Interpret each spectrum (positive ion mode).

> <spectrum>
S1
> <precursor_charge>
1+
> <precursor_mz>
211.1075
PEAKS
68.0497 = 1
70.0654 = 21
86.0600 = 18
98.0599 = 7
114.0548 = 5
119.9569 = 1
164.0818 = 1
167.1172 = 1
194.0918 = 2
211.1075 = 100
Tentatively Cyclic-Pro-hyp, O=C1C2CC(O)CN2C(=O)C2CCCN12 or a related isomer (C10H14N2O3, [M+H]+). Class: Carboxylic acids and derivatives. RT 8.1 min.
Fragment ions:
- 211.1075 precursor
- 114.0548 C5H8NO2+ loss of C5H7NO
- 98.0599 C5H8NO+
- 86.0600 C4H8NO+
- 70.0654 C4H8N+
- 68.0497 C4H6N+
Possible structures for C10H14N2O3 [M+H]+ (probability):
- Cyclic-Pro-hyp, O=C1C2CC(O)CN2C(=O)C2CCCN12, p=0.61
- something else, p=0.39

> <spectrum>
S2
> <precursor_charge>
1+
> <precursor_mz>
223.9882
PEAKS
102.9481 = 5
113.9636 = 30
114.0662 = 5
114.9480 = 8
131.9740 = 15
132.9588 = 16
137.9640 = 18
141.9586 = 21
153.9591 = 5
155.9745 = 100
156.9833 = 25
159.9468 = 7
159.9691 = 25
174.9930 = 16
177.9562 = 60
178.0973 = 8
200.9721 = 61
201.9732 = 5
Likely inorganic or metal-containing ion. RT 8.1 min.

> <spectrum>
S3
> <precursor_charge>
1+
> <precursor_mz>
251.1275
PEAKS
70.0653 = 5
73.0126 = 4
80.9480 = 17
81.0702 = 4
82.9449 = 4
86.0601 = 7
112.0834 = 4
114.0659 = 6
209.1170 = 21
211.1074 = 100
Losses from the precursor: C2H2O to 209.1170. By mass alone: 114.0659 C4H8N3O+, 86.0601 C4H8NO+, 70.0653 C4H8N+. RT 8.1 min.

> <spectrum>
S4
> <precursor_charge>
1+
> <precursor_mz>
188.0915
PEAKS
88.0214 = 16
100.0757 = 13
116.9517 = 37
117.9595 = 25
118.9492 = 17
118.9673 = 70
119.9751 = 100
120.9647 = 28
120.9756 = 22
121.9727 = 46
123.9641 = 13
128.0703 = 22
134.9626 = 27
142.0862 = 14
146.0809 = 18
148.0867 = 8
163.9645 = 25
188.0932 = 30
Ion formula probably C8H14NO4+. Much of the strong signal is not assigned to this ion. RT 8.2 min.

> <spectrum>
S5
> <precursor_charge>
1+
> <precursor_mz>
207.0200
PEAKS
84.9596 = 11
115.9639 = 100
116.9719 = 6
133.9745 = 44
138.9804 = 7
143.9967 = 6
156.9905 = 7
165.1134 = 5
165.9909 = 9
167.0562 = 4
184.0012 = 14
Likely inorganic or metal-containing ion. This scan alone may not settle the call. RT 8.1 min.

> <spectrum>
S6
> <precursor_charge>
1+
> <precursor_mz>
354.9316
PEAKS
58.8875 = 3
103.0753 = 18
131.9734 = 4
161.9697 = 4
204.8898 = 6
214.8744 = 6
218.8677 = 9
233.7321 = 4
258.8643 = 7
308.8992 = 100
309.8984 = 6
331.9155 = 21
Likely inorganic or metal-containing ion. RT 8.1 min.

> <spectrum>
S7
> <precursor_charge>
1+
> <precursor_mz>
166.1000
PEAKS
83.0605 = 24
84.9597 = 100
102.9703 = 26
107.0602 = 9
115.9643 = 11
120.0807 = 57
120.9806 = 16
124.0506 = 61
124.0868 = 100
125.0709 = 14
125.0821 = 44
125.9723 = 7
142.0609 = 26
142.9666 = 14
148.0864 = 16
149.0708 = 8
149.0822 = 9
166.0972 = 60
Ion C8H12N3O+, likely [M+H]+ of C8H11N3O; structure open. RT 8.0 min.

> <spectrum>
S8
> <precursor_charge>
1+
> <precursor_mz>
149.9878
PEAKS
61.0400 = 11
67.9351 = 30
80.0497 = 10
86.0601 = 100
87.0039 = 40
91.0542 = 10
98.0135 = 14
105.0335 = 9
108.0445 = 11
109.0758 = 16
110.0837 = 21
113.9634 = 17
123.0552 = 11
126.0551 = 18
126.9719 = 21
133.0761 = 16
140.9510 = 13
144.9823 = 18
No annotation. RT 8.0 min.

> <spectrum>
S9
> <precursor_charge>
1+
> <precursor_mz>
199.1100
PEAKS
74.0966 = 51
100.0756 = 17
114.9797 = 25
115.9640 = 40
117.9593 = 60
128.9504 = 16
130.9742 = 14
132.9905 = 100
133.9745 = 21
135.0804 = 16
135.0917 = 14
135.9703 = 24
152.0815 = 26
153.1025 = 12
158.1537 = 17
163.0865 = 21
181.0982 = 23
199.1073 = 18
By mass alone: 135.0804 C9H11O+, 74.0966 C4H12N+. RT 8.0 min.

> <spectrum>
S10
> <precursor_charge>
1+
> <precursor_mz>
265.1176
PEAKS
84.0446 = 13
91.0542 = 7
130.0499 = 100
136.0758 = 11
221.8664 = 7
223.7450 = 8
[M+H]+ of C13H16N2O4; best candidate, uncertain: Phenylacetylglutamine, NC(=O)CCC(NC(=O)Cc1ccccc1)C(=O)O. Class: Carboxylic acids and derivatives. RT 8.1 min.
Fragment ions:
- 136.0758 C8H10NO+
- 130.0499 C5H8NO3+
- 91.0542 C7H7+
- 84.0446 C4H6NO+
Possible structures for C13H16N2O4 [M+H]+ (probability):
- Phenylacetylglutamine, NC(=O)CCC(NC(=O)Cc1ccccc1)C(=O)O, p=0.56
- something else, p=0.44

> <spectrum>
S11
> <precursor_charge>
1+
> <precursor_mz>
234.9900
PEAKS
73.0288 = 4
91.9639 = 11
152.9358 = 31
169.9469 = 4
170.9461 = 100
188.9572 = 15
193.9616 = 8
Likely inorganic or metal-containing ion. RT 8.0 min.

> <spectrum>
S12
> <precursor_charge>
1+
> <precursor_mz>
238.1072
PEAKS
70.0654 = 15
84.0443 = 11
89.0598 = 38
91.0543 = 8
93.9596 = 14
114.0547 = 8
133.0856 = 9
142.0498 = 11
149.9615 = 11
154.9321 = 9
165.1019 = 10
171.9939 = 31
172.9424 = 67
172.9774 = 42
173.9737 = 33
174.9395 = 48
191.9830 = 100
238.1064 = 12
Ion formula probably C12H16NO4+. This spectrum alone may not be enough to confirm it. Much of the strong signal is not assigned to this ion. RT 8.1 min.

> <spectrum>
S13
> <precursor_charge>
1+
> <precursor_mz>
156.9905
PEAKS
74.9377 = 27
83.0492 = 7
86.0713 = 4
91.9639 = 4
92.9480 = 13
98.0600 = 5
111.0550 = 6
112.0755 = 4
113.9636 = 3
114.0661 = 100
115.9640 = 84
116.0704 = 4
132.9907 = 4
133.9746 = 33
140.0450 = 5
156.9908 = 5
Likely inorganic or metal-containing ion. This scan alone may not settle the call. RT 8.0 min.

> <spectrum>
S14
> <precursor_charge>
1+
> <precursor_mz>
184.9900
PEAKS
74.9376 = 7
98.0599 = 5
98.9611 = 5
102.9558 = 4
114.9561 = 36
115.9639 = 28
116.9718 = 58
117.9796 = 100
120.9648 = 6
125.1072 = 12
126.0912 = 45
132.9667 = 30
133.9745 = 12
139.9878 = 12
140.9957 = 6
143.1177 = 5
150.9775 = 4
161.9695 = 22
Likely inorganic or metal-containing ion. RT 8.0 min.

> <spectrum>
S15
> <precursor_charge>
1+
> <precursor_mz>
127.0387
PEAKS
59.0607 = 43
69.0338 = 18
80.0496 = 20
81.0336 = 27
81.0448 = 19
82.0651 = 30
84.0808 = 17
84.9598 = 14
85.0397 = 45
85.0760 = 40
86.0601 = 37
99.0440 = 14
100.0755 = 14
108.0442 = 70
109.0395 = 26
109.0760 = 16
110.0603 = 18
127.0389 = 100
Losses from the precursor: CO to 99.0440, CH2O2 to 81.0336. By mass alone: 99.0440 C5H7O2+, 85.0397 C3H5N2O+, 81.0448 C4H5N2+, 81.0336 C5H5O+, 69.0338 C4H5O+. RT 8.0 min.

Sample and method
Instrument: Q Exactive
Study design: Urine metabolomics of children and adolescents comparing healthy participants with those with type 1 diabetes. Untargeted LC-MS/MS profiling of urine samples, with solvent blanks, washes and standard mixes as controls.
Run details: method: C18 RP-UHPLC positive mode, Q Exactive; run type: blank
Data set: SEED Grants - - Urine
